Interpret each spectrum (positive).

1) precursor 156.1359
(72.082, 100) <C4H10N+ (loss of C5H8O)>
(73.085, 6)
(84.081, 6) <C5H10N+ (loss of C4H8O)>
(85.067, 12)
(95.069, 2)
(98.983, 2)
(110.902, 2)
(140.141, 15)
(156.137, 25) <C9H18NO+ (precursor)>
Interpretation: Best ion formula, uncertain: C9H18NO+. Retention 0.6 min.

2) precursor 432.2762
(89.060, 8) <C4H9O2+>
(131.128, 10)
(133.085, 16) <C6H13O3+>
(138.054, 100)
(139.056, 8)
(177.110, 8) <C8H17O4+>
(221.138, 4)
(415.252, 29) <C18H39O10+ (loss of NH3)>
(416.257, 7)
(432.277, 11) <C18H42NO10+ (precursor)>
Interpretation: The ion is C18H42NO10+. Class: Organooxygen compounds. A better scan would help confirm this. Retention 0.5 min.

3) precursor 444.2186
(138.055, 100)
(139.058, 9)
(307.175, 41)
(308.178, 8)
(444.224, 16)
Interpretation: Formula candidates: C25H34NO4S+ 0.13. Retention 0.4 min.

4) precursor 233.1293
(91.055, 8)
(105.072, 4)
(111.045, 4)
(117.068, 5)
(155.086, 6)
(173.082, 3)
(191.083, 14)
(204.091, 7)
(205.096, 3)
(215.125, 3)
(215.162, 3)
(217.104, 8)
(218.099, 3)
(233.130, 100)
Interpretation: Losses from the precursor: C3H6 to 191.083. Retention 0.8 min.

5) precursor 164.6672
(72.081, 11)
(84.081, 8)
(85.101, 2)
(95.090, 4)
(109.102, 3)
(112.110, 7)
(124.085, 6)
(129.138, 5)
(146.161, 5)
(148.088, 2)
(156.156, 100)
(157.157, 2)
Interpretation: Unknown. Retention 0.7 min.

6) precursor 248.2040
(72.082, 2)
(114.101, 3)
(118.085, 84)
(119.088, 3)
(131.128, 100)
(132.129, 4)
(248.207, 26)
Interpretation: Not annotated. Retention 0.4 min.

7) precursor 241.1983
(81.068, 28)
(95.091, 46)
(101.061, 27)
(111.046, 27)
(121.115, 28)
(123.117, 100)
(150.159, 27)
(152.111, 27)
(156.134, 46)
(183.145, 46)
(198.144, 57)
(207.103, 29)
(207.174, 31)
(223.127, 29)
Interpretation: By mass alone: 123.117 C9H15+. Retention 0.6 min.

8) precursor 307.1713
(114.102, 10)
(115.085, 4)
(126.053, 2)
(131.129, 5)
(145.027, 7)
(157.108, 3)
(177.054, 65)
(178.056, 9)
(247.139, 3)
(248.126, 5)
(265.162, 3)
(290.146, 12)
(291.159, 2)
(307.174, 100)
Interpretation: Losses from the precursor: NH3 to 290.146. By mass alone: 131.129 C5H15N4+, 115.085 C5H11N2O+. Retention 0.7 min.

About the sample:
Species: Euphorbia lathyris
Instrument: Maxis II q-TOF
Preparation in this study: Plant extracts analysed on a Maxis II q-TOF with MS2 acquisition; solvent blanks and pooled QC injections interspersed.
Run details: material: stem
Dataset: Various plant parts
Tags: Euphorbia, LC-MS
